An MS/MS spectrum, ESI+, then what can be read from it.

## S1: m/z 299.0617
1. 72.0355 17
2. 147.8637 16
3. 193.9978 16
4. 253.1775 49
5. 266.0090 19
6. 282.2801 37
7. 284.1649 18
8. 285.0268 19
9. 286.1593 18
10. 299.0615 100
Best ion formula, uncertain: C12H16N2O3PS+. Retention 149 s.

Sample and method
Species named by the depositors: Rattus norvegicus
MS platform: Q Exactive
Study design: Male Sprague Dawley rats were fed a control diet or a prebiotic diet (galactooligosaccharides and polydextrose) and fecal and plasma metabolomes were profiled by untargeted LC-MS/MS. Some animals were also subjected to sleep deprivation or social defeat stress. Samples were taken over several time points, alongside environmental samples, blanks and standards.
This injection: method: wash method
Study: ONR Primary - Stool and Plasma
Accession: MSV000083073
